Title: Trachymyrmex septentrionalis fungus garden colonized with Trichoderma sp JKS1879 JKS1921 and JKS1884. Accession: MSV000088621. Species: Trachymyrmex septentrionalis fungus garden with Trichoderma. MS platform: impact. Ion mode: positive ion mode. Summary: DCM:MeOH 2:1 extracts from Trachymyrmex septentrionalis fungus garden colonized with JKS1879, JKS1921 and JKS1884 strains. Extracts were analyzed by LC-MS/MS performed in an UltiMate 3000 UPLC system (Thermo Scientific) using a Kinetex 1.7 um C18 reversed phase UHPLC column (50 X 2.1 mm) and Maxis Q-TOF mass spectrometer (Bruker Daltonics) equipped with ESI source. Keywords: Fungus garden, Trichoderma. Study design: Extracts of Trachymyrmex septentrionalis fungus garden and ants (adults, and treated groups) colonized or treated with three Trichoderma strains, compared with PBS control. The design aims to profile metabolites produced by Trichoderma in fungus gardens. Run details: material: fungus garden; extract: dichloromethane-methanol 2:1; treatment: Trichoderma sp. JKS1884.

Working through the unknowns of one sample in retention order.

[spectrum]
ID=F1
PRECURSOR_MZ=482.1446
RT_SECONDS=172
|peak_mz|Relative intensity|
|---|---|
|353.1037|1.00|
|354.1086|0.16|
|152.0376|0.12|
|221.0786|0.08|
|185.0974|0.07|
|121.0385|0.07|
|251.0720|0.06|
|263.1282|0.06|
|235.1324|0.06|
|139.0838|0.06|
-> Precursor loses C5H7NO3 to 353.1037. No confident formula. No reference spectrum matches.

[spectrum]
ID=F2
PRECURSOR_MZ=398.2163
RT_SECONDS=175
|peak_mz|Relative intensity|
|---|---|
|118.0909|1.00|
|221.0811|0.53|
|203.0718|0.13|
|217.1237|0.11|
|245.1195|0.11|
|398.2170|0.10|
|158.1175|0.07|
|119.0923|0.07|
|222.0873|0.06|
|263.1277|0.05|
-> Main product ions: 263.1277 C15H19O4+, 221.0811 C12H13O4+, 217.1237 C14H17O2+, 203.0718 C12H11O3+, 158.1175 C8H16NO2+. Ion formula probably C20H32NO7+. Some main peaks are unassigned, so the spectrum may be mixed.

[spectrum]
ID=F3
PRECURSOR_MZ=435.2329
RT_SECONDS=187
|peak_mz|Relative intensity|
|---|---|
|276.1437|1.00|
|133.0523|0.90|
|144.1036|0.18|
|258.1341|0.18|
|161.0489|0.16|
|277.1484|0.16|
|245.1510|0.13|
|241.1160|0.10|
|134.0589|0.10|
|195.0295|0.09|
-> Low-mass fragments fit 144.1036 C7H14NO2+. No confident formula. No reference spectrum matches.

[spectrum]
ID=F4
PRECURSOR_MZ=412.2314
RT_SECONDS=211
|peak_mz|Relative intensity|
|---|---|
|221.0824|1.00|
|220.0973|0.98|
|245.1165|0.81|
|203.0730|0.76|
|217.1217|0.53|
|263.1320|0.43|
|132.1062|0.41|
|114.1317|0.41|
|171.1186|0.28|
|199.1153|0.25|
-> Peaks explained: 221.0824 C12H13O4+, 220.0973 C12H14NO3+, 203.0730 C12H11O3+. Ion formula C21H34NO7+; adduct and structure open.

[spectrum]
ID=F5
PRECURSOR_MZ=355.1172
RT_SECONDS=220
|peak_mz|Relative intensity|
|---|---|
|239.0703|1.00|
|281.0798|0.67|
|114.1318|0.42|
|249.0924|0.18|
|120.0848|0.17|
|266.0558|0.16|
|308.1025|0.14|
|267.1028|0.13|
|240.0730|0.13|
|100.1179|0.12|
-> Likely formula C20H18O6 ([M+H]+, ion C20H19O6+).

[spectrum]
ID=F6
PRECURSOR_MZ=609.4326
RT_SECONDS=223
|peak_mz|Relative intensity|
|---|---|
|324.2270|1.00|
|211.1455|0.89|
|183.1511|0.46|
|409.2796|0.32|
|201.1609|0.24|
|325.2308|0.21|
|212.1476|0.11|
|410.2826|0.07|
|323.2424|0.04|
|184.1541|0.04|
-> Assigned ions: 409.2796 C16H37N6O6+, 324.2270 C12H30N5O5+, 211.1455 C11H19N2O2+, 183.1511 C10H19N2O+. Likely formula C31H56N6O6 ([M+H]+, ion C31H57N6O6+). Estimated probability 0.82.
Structure candidates for C31H56N6O6 [M+H]+, most likely first: CCC(C)C(NC(=O)C1CCCN1)C(=O)NC(CC(C)C)C(=O)NC(C)(C)C(=O)N1CCCC1C(=O)NC(CO)C(C)C 13%; none of these 87%

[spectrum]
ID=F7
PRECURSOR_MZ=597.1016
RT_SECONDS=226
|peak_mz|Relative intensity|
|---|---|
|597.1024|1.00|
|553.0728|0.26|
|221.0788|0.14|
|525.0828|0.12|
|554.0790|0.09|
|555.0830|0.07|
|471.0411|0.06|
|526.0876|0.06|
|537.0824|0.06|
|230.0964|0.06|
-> Precursor loses C2H4O2 to 537.0824. No confident formula. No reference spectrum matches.

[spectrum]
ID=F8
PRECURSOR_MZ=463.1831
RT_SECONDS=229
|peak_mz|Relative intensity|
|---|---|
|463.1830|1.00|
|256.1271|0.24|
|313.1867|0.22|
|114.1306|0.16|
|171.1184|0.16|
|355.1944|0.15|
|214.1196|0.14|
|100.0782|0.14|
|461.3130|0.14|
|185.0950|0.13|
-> Likely Diferuloyl putrescine, COc1cc(C=CC(=O)NCCCCNC(=O)C=Cc2ccc(O)c(OC)c2)ccc1O (C24H28N2O6, [M+Na]+). Another ion of the same compound would help confirm this. Estimated probability 0.89.

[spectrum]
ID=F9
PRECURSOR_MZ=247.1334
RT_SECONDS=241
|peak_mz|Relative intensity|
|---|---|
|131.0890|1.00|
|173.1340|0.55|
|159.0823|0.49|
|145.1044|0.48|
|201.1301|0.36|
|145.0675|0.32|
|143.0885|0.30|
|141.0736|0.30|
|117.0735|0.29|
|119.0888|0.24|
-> Precursor loses CH2O2 to 201.1301, C2H2O3 to 173.1340. Ion formula probably C15H19O3+. Another ion of the same compound would help confirm this. Some main peaks are unassigned, so the spectrum may be mixed.

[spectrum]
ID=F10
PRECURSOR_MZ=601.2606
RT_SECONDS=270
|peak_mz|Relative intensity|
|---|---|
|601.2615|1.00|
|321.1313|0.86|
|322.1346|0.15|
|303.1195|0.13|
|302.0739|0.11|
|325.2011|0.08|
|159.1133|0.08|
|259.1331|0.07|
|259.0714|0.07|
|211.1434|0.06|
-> Ion formula probably C30H42NaO11+. Estimated probability 0.84.

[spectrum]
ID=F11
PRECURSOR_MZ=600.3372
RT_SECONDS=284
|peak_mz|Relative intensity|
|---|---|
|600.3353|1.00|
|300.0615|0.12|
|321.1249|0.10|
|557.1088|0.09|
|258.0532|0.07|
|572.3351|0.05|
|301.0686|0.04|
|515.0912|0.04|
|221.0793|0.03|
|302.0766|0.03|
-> [M+Na]+ of C29H47N5O7; a weak lead is destruxin A, C=CCC1OC(=O)CCNC(=O)C(C)N(C)C(=O)C(C(C)C)N(C)C(=O)C(C(C)CC)NC(=O)C2CCCN2C1=O or something close to it. Class: Peptidomimetics. Another ion of the same compound would help confirm this. Estimated probability 0.55.

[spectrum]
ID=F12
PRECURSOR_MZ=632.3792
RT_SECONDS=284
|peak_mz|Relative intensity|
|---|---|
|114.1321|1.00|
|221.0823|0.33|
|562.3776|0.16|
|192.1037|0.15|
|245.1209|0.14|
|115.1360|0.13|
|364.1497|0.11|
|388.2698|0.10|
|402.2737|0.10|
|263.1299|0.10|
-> Peaks explained: 562.3776 C33H48N5O3+, 402.2737 C18H36N5O5+, 192.1037 C11H14NO2+. Likely formula C36H49N5O5 ([M+H]+, ion C36H50N5O5+).

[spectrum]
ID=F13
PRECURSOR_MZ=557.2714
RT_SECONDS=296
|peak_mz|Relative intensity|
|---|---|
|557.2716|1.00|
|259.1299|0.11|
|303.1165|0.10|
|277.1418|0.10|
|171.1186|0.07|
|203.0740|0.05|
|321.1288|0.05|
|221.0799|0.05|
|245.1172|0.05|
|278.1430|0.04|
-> Ion formula probably C29H42NaO9+. This scan alone may not settle the call. Estimated probability 0.81.
Structure candidates for C29H42O9 [M+Na]+, most likely first: Divirensol F, CC(C)C1CCC(CO)=CC1C=C(CO)C(=O)OC12CCC(C(C)C)C(C=C(CO)C(=O)O)C1C(=O)OC2 13%; Divirensol E, CC(C)C1CCC(CO)C2OCC(C(=O)OCC3(O)CCC(C(C)C)C4C=C(C(=O)O)COC(=O)C43)=CC12 10%; none of these 77%

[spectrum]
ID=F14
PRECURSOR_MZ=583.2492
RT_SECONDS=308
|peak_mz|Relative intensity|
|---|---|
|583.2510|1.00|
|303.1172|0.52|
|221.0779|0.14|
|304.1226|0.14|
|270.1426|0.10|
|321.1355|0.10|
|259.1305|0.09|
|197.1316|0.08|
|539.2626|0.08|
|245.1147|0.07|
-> Precursor loses CO2 to 539.2626. Peaks explained: 539.2626 C29H40NaO8+, 321.1355 C17H21O6+, 259.1305 C14H20NaO3+. Ion formula probably C30H40NaO10+. Estimated probability 0.61.

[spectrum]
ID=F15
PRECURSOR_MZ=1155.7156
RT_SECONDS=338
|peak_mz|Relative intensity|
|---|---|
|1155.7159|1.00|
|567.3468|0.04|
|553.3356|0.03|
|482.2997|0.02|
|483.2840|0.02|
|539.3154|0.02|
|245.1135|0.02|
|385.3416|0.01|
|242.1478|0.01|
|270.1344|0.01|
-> Ion formula probably C55H96N12NaO13+. Another ion of the same compound would help confirm this. Estimated probability 0.68.
